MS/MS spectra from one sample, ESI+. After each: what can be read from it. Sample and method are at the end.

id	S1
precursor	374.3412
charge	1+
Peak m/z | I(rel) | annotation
55.018 | 1 | C3H3O+
55.055 | 2 | C4H7+
57.070 | 1 | C4H9+
67.054 | 4 | C5H7+
69.070 | 7 | C5H9+
79.054 | 2 | C6H7+
81.034 | 5 | C5H5O+
81.070 | 5 | C6H9+
83.049 | 1 | C5H7O+
83.086 | 2 | C6H11+
84.081 | 3 | C5H10N+
86.096 | 13 | C5H12N+
91.054 | 1 | C7H7+
93.070 | 2 | C7H9+
95.049 | 2 | C6H7O+
95.085 | 5 | C7H11+
97.101 | 1 | C7H13+
105.070 | 1 | C8H9+
107.085 | 1 | C8H11+
109.101 | 3 | C8H13+
112.076 | 10 | C6H10NO+
119.086 | 1 | C9H11+
121.101 | 2 | C9H13+
123.117 | 1 | C9H15+
131.086 | 1 | C10H11+
133.101 | 1 | C10H13+
135.117 | 1 | C10H15+
138.091 | 1 | C8H12NO+
166.122 | 1 | C10H16NO+
178.122 | 1 | C11H16NO+
289.252 | 1 | C20H33O+
374.342 | 100 | C25H44NO+ (precursor)
-> Likely formula C25H43NO ([M+H]+, ion C25H44NO+). (p = 0.96). RT = 546 s

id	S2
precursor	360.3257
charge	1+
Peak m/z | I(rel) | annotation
53.039 | 1 | C4H5+
55.018 | 1 | C3H3O+
55.055 | 3 | C4H7+
67.055 | 3 | C5H7+
69.070 | 2 | C5H9+
70.065 | 2 | C4H8N+
72.081 | 6 | C4H10N+
79.054 | 1 | C6H7+
81.034 | 3 | C5H5O+
81.070 | 3 | C6H9+
83.086 | 1 | C6H11+
93.070 | 1 | C7H9+
95.049 | 1 | C6H7O+
95.085 | 3 | C7H11+
97.101 | 1 | C7H13+
98.060 | 10 | C5H8NO+
107.085 | 1 | C8H11+
109.101 | 2 | C8H13+
121.101 | 1 | C9H13+
123.117 | 1 | C9H15+
124.076 | 1 | C7H10NO+
135.117 | 1 | C10H15+
152.107 | 1 | C9H14NO+
164.107 | 1 | C10H14NO+
289.252 | 1 | C20H33O+
360.326 | 100 | C24H42NO+ (precursor)
-> A weak lead: FA 20:3 amide of pyrrolidine, C24H41NO, [M+H]+. (p = 0.72). RT = 536 s

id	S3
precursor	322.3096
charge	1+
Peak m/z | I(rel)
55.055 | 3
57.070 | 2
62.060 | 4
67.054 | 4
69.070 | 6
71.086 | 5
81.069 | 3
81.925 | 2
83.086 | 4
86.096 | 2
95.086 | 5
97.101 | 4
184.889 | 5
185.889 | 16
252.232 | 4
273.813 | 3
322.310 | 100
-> Small ions: 97.101 C7H13+, 95.086 C7H11+, 86.096 C5H12N+, 83.086 C6H11+, 81.069 C6H9+, 71.086 C5H11+, 69.070 C5H9+, 67.054 C5H7+, 62.060 C2H8NO+, 57.070 C4H9+, 55.055 C4H7+. RT = 503 s

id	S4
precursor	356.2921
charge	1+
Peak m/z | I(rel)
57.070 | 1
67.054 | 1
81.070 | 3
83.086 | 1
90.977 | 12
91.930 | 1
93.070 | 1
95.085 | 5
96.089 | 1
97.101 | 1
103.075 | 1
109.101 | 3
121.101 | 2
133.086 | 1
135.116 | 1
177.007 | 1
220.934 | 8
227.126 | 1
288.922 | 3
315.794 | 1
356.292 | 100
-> Composition C22H39NNaO+; not identified further. This ion alone may not settle the call. RT = 497 s

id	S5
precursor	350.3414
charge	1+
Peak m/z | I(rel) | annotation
55.055 | 1 | 
57.070 | 1 | 
69.070 | 6 | C5H9+
83.085 | 1 | 
84.081 | 2 | C5H10N+
86.096 | 26 | C5H12N+
97.101 | 1 | 
112.076 | 17 | C6H10NO+
140.107 | 1 | 
154.123 | 3 | C9H16NO+
168.138 | 2 | C10H18NO+
182.154 | 2 | C11H20NO+
196.169 | 1 | 
210.185 | 1 | 
350.342 | 100 | C23H44NO+ (precursor)
-> A weak lead: FA 18:1 amide of piperidine, C23H43NO, [M+H]+. (p = 0.50). RT = 540 s

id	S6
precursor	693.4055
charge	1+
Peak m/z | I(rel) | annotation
57.034 | 8 | C3H5O+
57.070 | 4 | 
59.050 | 100 | C3H7O+
60.053 | 3 | 
73.065 | 2 | 
81.031 | 10 | 
90.977 | 3 | 
115.075 | 3 | 
115.112 | 4 | 
117.091 | 13 | C6H13O2+
173.154 | 12 | C10H21O2+
227.201 | 22 | C14H27O2+
228.204 | 5 | 
267.132 | 4 | 
314.696 | 2 | 
323.195 | 3 | 
625.417 | 23 | 
-> Tentative composition C34H61O14+. (p = 0.61). RT = 566 s

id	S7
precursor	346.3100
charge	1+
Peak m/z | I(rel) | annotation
53.039 | 1 | C4H5+
55.018 | 1 | C3H3O+
55.055 | 1 | C4H7+
67.055 | 4 | C5H7+
69.070 | 7 | C5H9+
79.054 | 2 | C6H7+
81.034 | 4 | C5H5O+
81.070 | 5 | C6H9+
83.086 | 1 | C6H11+
84.081 | 2 | C5H10N+
86.096 | 11 | C5H12N+
91.054 | 1 | C7H7+
93.070 | 2 | C7H9+
95.049 | 1 | C6H7O+
95.085 | 5 | C7H11+
97.101 | 1 | C7H13+
105.070 | 1 | C8H9+
107.085 | 1 | C8H11+
109.101 | 2 | C8H13+
112.076 | 10 | C6H10NO+
121.101 | 2 | C9H13+
123.117 | 1 | C9H15+
135.117 | 1 | C10H15+
137.132 | 1 | C10H17+
138.091 | 1 | C8H12NO+
149.133 | 1 | C11H17+
154.122 | 1 | C9H16NO+
261.221 | 1 | C18H29O+
318.316 | 1 | C22H40N+
346.311 | 100 | C23H40NO+ (precursor)
-> Likely formula C23H39NO ([M+H]+, ion C23H40NO+). (p = 0.97). RT = 520 s

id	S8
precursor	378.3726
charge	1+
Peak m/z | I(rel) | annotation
65.960 | 1 | 
69.070 | 4 | C5H9+
83.085 | 1 | C6H11+
84.081 | 1 | C5H10N+
86.096 | 19 | C5H12N+
102.027 | 1 | 
106.950 | 2 | 
112.076 | 14 | C6H10NO+
154.123 | 1 | C9H16NO+
216.062 | 1 | 
271.024 | 1 | 
378.373 | 100 | C25H48NO+ (precursor)
-> A weak lead: FA 20:1 amide of piperidine, C25H47NO, [M+H]+. (p = 0.58). RT = 570 s

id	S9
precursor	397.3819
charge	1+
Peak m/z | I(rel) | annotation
57.070 | 8 | C4H9+
67.055 | 3 | 
69.070 | 7 | C5H9+
71.086 | 9 | C5H11+
81.070 | 16 | C6H9+
83.086 | 8 | C6H11+
85.101 | 7 | C6H13+
93.070 | 5 | C7H9+
95.085 | 15 | C7H11+
97.101 | 6 | C7H13+
105.070 | 5 | C8H9+
107.085 | 6 | C8H11+
109.101 | 16 | C8H13+
111.117 | 5 | C8H15+
119.085 | 5 | C9H11+
121.101 | 7 | C9H13+
123.117 | 10 | C9H15+
133.101 | 6 | C10H13+
135.117 | 20 | C10H15+
137.132 | 2 | 
147.117 | 27 | C11H15+
149.132 | 7 | C11H17+
161.132 | 26 | C12H17+
163.148 | 5 | C12H19+
175.148 | 11 | C13H19+
189.164 | 4 | C14H21+
203.179 | 5 | C15H23+
215.179 | 7 | C16H23+
243.210 | 5 | C18H27+
257.226 | 2 | 
356.293 | 100 | 
357.295 | 13 | 
397.383 | 33 | C29H49+ (precursor)
-> Tentative composition C29H49+. (p = 0.80). RT = 530 s

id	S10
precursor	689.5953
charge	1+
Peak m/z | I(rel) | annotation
57.034 | 2 | 
57.070 | 10 | C4H9+
59.050 | 14 | C3H7O+
67.055 | 3 | 
69.070 | 3 | 
71.086 | 10 | C5H11+
73.029 | 7 | C3H5O2+
73.065 | 5 | C4H9O+
79.055 | 2 | 
80.055 | 6 | 
81.070 | 7 | C6H9+
85.101 | 8 | C6H13+
87.044 | 21 | C4H7O2+
89.060 | 53 | 
93.070 | 2 | 
95.085 | 6 | C7H11+
97.101 | 3 | 
102.068 | 7 | 
109.101 | 3 | 
117.091 | 6 | C6H13O2+
121.101 | 3 | 
131.085 | 3 | 
133.086 | 25 | 
155.099 | 2 | 
177.112 | 12 | 
311.293 | 4 | C20H39O2+
356.292 | 100 | C22H39NNaO+
357.297 | 9 | 
419.228 | 3 | 
447.346 | 5 | 
-> A weak lead: FA 18:3 amide of isobutylamine, C22H39NO, [2M+Na]+. This ion alone may not settle the call. (p = 0.53). RT = 497 s

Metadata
Source: Homo sapiens
Mass spectrometer: Q Exactive
Study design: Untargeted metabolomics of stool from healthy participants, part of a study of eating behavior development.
Method: C18 RP-UHPLC, Q Exactive, positive mode
Material: stool
Extract: ethanol-water (9:1)
Clinical group: healthy
Data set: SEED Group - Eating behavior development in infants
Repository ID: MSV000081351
